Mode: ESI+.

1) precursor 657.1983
164.0689 / 72
182.0792 / 102
183.0854 / 67 [C6H15O6+]
221.0933 / 51 [C16H13O+]
237.0907 / 274 [C16H13O2+]
238.0951 / 92
247.0767 / 324 [C17H11O2+]
248.0776 / 54
249.0905 / 238 [C17H13O2+]
253.0867 / 64 [C16H13O3+]
263.0691 / 54 [C17H11O3+]
265.0875 / 540 [C17H13O3+]
266.0887 / 81
267.1018 / 178 [C17H15O3+]
268.1074 / 57
281.0822 / 306 [C17H13O4+]
282.0877 / 59
283.0960 / 64 [C17H15O4+]
293.0808 / 375 [C18H13O4+]
294.0846 / 67
295.0949 / 299 [C18H15O4+]
299.0914 / 98 [C17H15O5+]
311.0914 / 384 [C18H15O5+]
312.0939 / 59
331.1280 / 151 [C22H19O3+]
339.0844 / 999 [C19H15O6+]
340.0890 / 267
373.0583 / 147 [C18H13O9+]
Assignment: Ion formula probably C36H33O12+. Eluted at 211 s.

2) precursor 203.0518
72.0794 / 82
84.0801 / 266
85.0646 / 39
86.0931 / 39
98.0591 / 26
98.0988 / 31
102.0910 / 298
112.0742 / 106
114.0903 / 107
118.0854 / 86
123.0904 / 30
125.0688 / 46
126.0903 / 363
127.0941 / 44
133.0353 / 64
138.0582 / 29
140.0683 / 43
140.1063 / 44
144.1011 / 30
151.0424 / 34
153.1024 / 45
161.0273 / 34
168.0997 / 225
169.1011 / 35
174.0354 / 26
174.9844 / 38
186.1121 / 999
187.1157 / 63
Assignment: Reads as inorganic or metal-containing ion. A better scan would help confirm this. Eluted at 16 s.

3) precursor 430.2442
81.0710 / 65 [C6H9+]
99.0455 / 41 [C5H7O2+]
103.0515 / 34
115.0380 / 191 [C5H7O3+ (*C(=O)CCC(=O)OC)]
123.1155 / 200 [C9H15+]
147.0452 / 26
159.0652 / 385 [C7H11O4+ (*CCOC(=O)CCC(=O)OC)]
162.0561 / 28
176.0882 / 25
178.0614 / 34
216.1229 / 999 [C10H18NO4+]
217.1255 / 146
221.0990 / 27
239.1084 / 37
242.1384 / 49 [C12H20NO4+]
298.2052 / 27
299.1391 / 32
311.0653 / 27
327.0648 / 44
337.0101 / 27
341.0725 / 26
347.0841 / 31
355.0594 / 34
411.1671 / 26
411.2420 / 40
428.2307 / 37
430.2445 / 102 [C21H36NO8+ (precursor)]
Assignment: [M+H]+ of C21H35NO8, probably COC(=O)CCC(=O)OCCN1C(C)(C)CC(OC(=O)CCC(=O)OC)CC1(C)C. Eluted at 210 s.
Structure candidates for C21H35NO8 [M+H]+, most likely first: 0.76 COC(=O)CCC(=O)OCCN1C(C)(C)CC(OC(=O)CCC(=O)OC)CC1(C)C; 0.24 not listed

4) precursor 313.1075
107.0485 / 111 [C7H7O+]
131.0480 / 40
145.0644 / 73 [C10H9O+]
173.0596 / 176 [C11H9O2+]
179.0844 / 116 [C14H11+]
182.0731 / 47
183.0794 / 49 [C13H11O+]
193.1016 / 43 [C15H13+]
197.0963 / 111 [C14H13O+]
203.0847 / 67 [C16H11+]
207.0802 / 275 [C15H11O+]
208.0842 / 40
210.0676 / 168
211.0744 / 83 [C14H11O2+]
221.0961 / 496 [C16H13O+ loss of C2H4O4]
222.0990 / 63
225.0910 / 630 [C15H13O2+ loss of C3H4O3]
226.0952 / 95
239.1072 / 81 [C16H15O2+ loss of C2H2O3]
249.0914 / 661 [C17H13O2+ loss of CH2O2 + H2O]
250.0947 / 131
253.0857 / 147 [C16H13O3+ loss of C2H4O2]
267.1016 / 999 [C17H15O3+ loss of CH2O2]
268.1048 / 169
271.0963 / 76 [C16H15O4+ loss of C2H2O]
277.0865 / 236 [C18H13O3+ loss of 2 H2O]
278.0893 / 44
295.0965 / 245 [C18H15O4+ loss of H2O]
Assignment: C18H17O5+; most likely C18H16O5 as [M+H]+. No structure assigned. Eluted at 223 s.

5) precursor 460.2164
84.0791 / 75 [C5H10N+]
123.1153 / 168 [C9H15+]
145.0487 / 268 [C6H9O4+]
146.0543 / 62
162.0749 / 94 [C6H12NO4+]
202.1062 / 999 [C9H16NO4+]
203.0543 / 245 [C8H11O6+]
203.1107 / 118
220.0831 / 69 [C8H14NO6+]
228.1229 / 93 [C11H18NO4+]
229.1326 / 55
260.1120 / 662 [C11H18NO6+]
261.1169 / 100
286.1377 / 69
460.2166 / 226 [C21H34NO10+ (precursor)]
Assignment: Ion formula probably C21H34NO10+. Eluted at 165 s.
Structure candidates for C21H33NO10 [M+H]+, most likely first: 0.11 CC1(C)CC(OC(=O)CCC(=O)O)CC(C)(C)N1CCOC(=O)CCC(=O)OCC(=O)O (in silico); 0.89 not listed

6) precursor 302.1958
84.0794 / 126 [C5H10N+]
102.0903 / 999 [C5H12NO+]
103.0937 / 57
104.0942 / 48
110.0972 / 48 [C7H12N+]
123.1165 / 249 [C9H15+]
128.1052 / 102 [C7H14NO+]
144.0794 / 53 [C10H10N+]
173.1315 / 48 [C13H17+]
220.8837 / 47
302.1986 / 169
Assignment: [M+H]+ of C15H27NO5; best candidate, uncertain: CC1(C)CC(OC(=O)CCC(=O)O)CC(C)(C)N1CCO. Eluted at 61 s.
Structure candidates for C15H27NO5 [M+H]+, most likely first: 0.64 CC1(C)CC(OC(=O)CCC(=O)O)CC(C)(C)N1CCO; 0.05 CC1(C)CC(O)CC(C)(C)N1CCOC(=O)CCC(=O)O; 0.04 CCON1C(C)(C)CC(OC(=O)CCC(=O)O)CC1(C)C; 0.03 CC(O)N1C(C)(C)CC(OC(=O)CCC(=O)O)CC1(C)C; 0.24 not listed

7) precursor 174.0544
128.0485 / 999 [C9H6N+ loss of CH2O2]
129.0506 / 124
146.0593 / 399 [C9H8NO+ loss of CO]
147.0622 / 50
Assignment: [M+H]+ of C10H7NO2; best candidate, uncertain: 2-quinolinecarboxylic acid, O=C(O)c1ccc2ccccc2n1. Eluted at 84 s.
Structure candidates for C10H7NO2 [M+H]+, most likely first: 0.64 2-quinolinecarboxylic acid, O=C(O)c1ccc2ccccc2n1; 0.36 not listed

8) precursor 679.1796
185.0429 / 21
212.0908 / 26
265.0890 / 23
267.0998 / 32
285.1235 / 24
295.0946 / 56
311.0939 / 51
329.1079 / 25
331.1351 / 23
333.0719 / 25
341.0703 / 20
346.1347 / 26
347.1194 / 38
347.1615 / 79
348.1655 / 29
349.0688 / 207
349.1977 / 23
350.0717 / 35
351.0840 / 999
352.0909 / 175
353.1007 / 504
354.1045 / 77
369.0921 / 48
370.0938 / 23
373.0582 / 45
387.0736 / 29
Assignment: Ion formula probably C36H32NaO12+. Eluted at 211 s.

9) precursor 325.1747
91.0538 / 37
124.0754 / 72 [C7H10NO+]
126.0902 / 47 [C7H12NO+]
136.0748 / 413 [C8H10NO+]
137.0781 / 32
164.0701 / 999 [C9H10NO2+]
165.0739 / 99
182.0809 / 102 [C9H12NO3+]
235.1818 / 23
263.1739 / 29
291.1724 / 25
Assignment: Ion formula probably C16H25N2O5+. A better scan would help confirm this. Eluted at 193 s.

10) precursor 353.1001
105.0671 / 78
107.0478 / 96
133.0994 / 135
159.1161 / 130 [C12H15+]
180.0888 / 87
197.0934 / 81
207.0817 / 100 [C15H11O+]
213.0235 / 140
214.0229 / 85
225.0918 / 471 [C15H13O2+]
226.0946 / 194
231.0318 / 113
249.0432 / 228
249.0908 / 185 [C17H13O2+]
250.0484 / 104
250.0946 / 150
253.0408 / 90
253.0878 / 185 [C16H13O3+]
267.1021 / 313 [C17H15O3+ loss of CH3NaO3]
268.1035 / 182
277.0830 / 92
295.0967 / 79 [C18H15O4+ loss of H3NaO2]
296.1003 / 122
325.0751 / 238
326.0824 / 255
343.0847 / 234
344.0858 / 101
353.0992 / 999 [C18H18NaO6+ (precursor)]
Assignment: Ion formula probably C18H18NaO6+. A better scan would help confirm this. Eluted at 223 s.

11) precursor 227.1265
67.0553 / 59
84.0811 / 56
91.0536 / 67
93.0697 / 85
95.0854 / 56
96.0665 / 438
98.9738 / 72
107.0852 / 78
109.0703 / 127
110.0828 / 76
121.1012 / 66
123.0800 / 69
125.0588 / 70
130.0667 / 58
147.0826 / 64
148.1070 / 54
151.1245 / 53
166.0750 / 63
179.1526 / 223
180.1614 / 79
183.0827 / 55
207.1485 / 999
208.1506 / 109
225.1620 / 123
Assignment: Ion formula probably C12H19O4+. A better scan would help confirm this. Much of the strong signal is not assigned to this ion. Eluted at 171 s.

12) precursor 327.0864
81.0705 / 28
107.0493 / 29
123.0427 / 39
144.0602 / 27
145.0629 / 41 [C10H9O+]
147.0445 / 50 [C9H7O2+]
149.0117 / 28
183.0785 / 34
191.0829 / 25
195.0811 / 49 [C14H11O+]
207.0776 / 47 [C15H11O+]
211.0775 / 70
219.0802 / 72 [C16H11O+]
225.0906 / 28
227.0678 / 27
235.0759 / 125 [C16H11O2+ loss of C2H4O4]
237.0890 / 76 [C16H13O2+ loss of C2H2O4]
247.0785 / 25
253.0860 / 95 [C16H13O3+ loss of C2H2O3]
254.0910 / 39
263.0693 / 999 [C17H11O3+ loss of CH2O2 + H2O]
264.0731 / 186
265.0824 / 41 [C17H13O3+ loss of CH2O3]
279.0637 / 52 [C17H11O4+ loss of CH4O2]
281.0809 / 228 [C17H13O4+ loss of CH2O2]
291.0655 / 50 [C18H11O4+ loss of 2 H2O]
292.0691 / 27
309.0721 / 42 [C18H13O5+ loss of H2O]
Assignment: C18H15O6+; most likely C18H14O6 as [M+H]+. No structure assigned. Eluted at 176 s.

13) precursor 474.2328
99.0405 / 77
102.0914 / 73 [C5H12NO+]
115.0373 / 43 [C5H7O3+]
123.1168 / 201 [C9H15+]
159.0311 / 28
159.0644 / 43 [C7H11O4+]
181.0978 / 32
203.0559 / 223 [C8H11O6+]
216.1228 / 222 [C10H18NO4+]
217.1260 / 42
260.1118 / 999 [C11H18NO6+]
261.1152 / 151
267.0706 / 30
283.1259 / 30
286.1331 / 34
287.1077 / 30
295.1165 / 26
301.1225 / 31
313.0811 / 28
379.1338 / 29
458.1801 / 36
474.2382 / 152
Assignment: Ion formula probably C22H36NO10+. Eluted at 191 s.

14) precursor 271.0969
107.0468 / 124 [C7H7O+]
131.0492 / 288 [C9H7O+]
141.0687 / 121 [C11H9+]
153.0695 / 130 [C12H9+]
155.0850 / 171 [C12H11+]
165.0699 / 305 [C13H9+]
168.0563 / 162
169.0645 / 167 [C12H9O+]
169.1007 / 129 [C13H13+]
171.0406 / 140
178.0770 / 269
179.0847 / 999 [C14H11+ loss of C2H4O4]
181.0653 / 259 [C13H9O+ loss of C3H6O3]
182.0729 / 393
183.0814 / 360 [C13H11O+ loss of C3H4O3]
189.0435 / 109
197.0593 / 190 [C13H9O2+ loss of C3H6O2]
197.0950 / 284 [C14H13O+ loss of C2H2O3]
207.0798 / 765 [C15H11O+ loss of CH2O2 + H2O]
208.0846 / 227
210.0678 / 747
211.0745 / 727 [C14H11O2+ loss of C2H4O2]
212.0806 / 155
225.0911 / 895 [C15H13O2+ loss of CH2O2]
226.0933 / 125
227.0593 / 133
245.0707 / 212
271.0949 / 626 [C16H15O4+ (precursor)]
Assignment: C16H15O4+; most likely C16H14O4 as [M+H]+. No structure assigned. Eluted at 213 s.

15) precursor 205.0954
91.0545 / 87 [C7H7+]
92.0582 / 31
105.0685 / 50 [C8H9+]
115.0528 / 85 [C9H7+ loss of C2H6N2O2]
117.0593 / 132
118.0641 / 871 [C8H8N+ (*c1c[nH]c2ccccc12)]
119.0665 / 48
128.0562 / 36
130.0634 / 222 [C9H8N+ indolylmethyl (quinolinium)]
131.0680 / 64
132.0795 / 342 [C9H10N+ (*Cc1c[nH]c2ccccc12)]
133.0821 / 48
142.0637 / 263 [C10H8N+ loss of CH5NO2]
143.0732 / 309
144.0565 / 31
144.0792 / 407 [C10H10N+ loss of CH3NO2]
145.0793 / 46
146.0593 / 999 [C9H8NO+ loss of C2H5NO]
147.0624 / 104
159.0907 / 123 [C10H11N2+ tryptophan immonium]
160.0393 / 35
160.0736 / 45 [C10H10NO+ loss of CH3NO]
160.0901 / 47
170.0597 / 230 [C11H8NO+ loss of H2O + NH3]
171.0608 / 36
178.0501 / 187
188.0724 / 104
Assignment: [M+H]+ of C11H12N2O2, probably Tryptophan, NC(Cc1c[nH]c2ccccc12)C(=O)O. Eluted at 57 s.
Structure candidates for C11H12N2O2 [M+H]+, most likely first: 0.71 Tryptophan, NC(Cc1c[nH]c2ccccc12)C(=O)O; 0.29 not listed

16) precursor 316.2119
81.0697 / 146 [C6H9+]
84.0799 / 73 [C5H10N+]
95.0851 / 34
102.0903 / 999 [C5H12NO+]
103.0941 / 35
115.0386 / 119 [C5H7O3+]
123.0433 / 90 [C7H7O2+]
123.1158 / 328 [C9H15+]
124.1208 / 23
128.1060 / 84 [C7H14NO+]
161.0593 / 51 [C10H9O2+]
301.1163 / 25
316.2115 / 114 [C16H30NO5+ (precursor)]
Assignment: C16H30NO5+; most likely C16H29NO5 as [M+H]+. No structure assigned. Eluted at 155 s.
Structure candidates for C16H29NO5 [M+H]+, most likely first: 0.11 COC(=O)CCC(=O)OCCN1C(C)(C)CC(O)CC1(C)C; 0.03 CC1(C)CC(OC(=O)CCCC(=O)O)CC(C)(C)N1CCO (in silico); 0.03 COC(=O)CCC(=O)OC1CC(C)(C)N(CCO)C(C)(C)C1 (in silico); 0.83 not listed

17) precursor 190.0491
89.0374 / 86 [C7H5+]
91.0554 / 41 [C7H7+ loss of C3HNO3]
93.0690 / 36
105.0717 / 64
107.0823 / 42
116.0481 / 468 [C8H6N+ loss of C2H2O3]
130.9995 / 39
134.0616 / 33
144.0439 / 999 [C9H6NO+ loss of CH2O2]
145.0477 / 106
162.0542 / 654 [C9H8NO2+ loss of CO]
163.0590 / 79
Assignment: Tentatively Kynurenic acid, O=C(O)c1cc(=O)c2ccccc2[nH]1 or a related isomer (C10H7NO3, [M+H]+). Eluted at 204 s.
Structure candidates for C10H7NO3 [M+H]+, most likely first: 0.48 Kynurenic acid, O=C(O)c1cc(=O)c2ccccc2[nH]1; 0.05 8-hydroxy-2-quinolinecarboxylic acid, O=C(O)c1ccc2cccc(O)c2n1; 0.47 not listed

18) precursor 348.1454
137.0826 / 285
145.0655 / 131 [C10H9O+]
150.0919 / 449 [C9H12NO+]
176.1066 / 241 [C11H14NO+]
177.1142 / 140
178.0861 / 977 [C10H12NO2+]
178.1220 / 455 [C11H16NO+]
195.0804 / 124 [C14H11O+]
197.0934 / 141 [C14H13O+]
207.0818 / 101 [C15H11O+]
207.1241 / 204
209.0963 / 140 [C15H13O+]
213.0886 / 108 [C14H13O2+]
221.0968 / 195 [C16H13O+]
225.0912 / 564 [C15H13O2+]
226.0938 / 114
237.0917 / 115 [C16H13O2+]
239.1052 / 117 [C16H15O2+]
249.0904 / 323 [C17H13O2+ loss of CH9NO4]
250.0975 / 101
267.1019 / 999 [C17H15O3+ loss of CH7NO3]
268.1031 / 162
277.0857 / 143 [C18H13O3+ loss of H9NO3]
295.0968 / 701 [C18H15O4+ loss of 2 H2O + NH3]
306.2076 / 104
325.0735 / 109
330.2259 / 128
343.0796 / 126
Assignment: Ion formula probably C18H22NO6+. A better scan would help confirm this. Eluted at 225 s.

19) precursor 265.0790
86.0952 / 66 [C5H12N+]
87.0312 / 70
96.0414 / 61 [C3H7NNaO+]
100.0735 / 62 [C5H10NO+]
103.0544 / 80 [C8H7+]
110.0341 / 52
120.0794 / 999
126.0537 / 47
128.1048 / 75 [C7H14NO+]
130.9987 / 60 [C4H3O5+]
131.0553 / 170
133.0479 / 52 [C5H9O4+]
136.0128 / 71
136.0603 / 55 [C4H10NO4+]
150.0801 / 88
153.0416 / 110
162.0611 / 40
164.0670 / 40 [C7H11NNaO2+]
166.0860 / 179 [C9H12NO2+ loss of CH2NNaO3]
182.1183 / 110
200.1282 / 552
201.1316 / 77
218.1326 / 40
219.1061 / 40
228.1175 / 108
250.1430 / 77
Assignment: [M+Na]+ of C10H14N2O5, probably Thymidine, Cc1cn(C2CC(O)C(CO)O2)c(=O)[nH]c1=O. This ion alone may not settle the call. Eluted at 32 s.

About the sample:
Organism: Ceratotherium simum simum
Acquired on: maXis
Preparation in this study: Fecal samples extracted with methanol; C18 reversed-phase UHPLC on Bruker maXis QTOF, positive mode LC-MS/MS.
Material: feces
Extract: methanol
Method: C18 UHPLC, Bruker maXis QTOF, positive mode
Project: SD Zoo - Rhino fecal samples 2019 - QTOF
Tags: rhino, transition, fecal metabolome
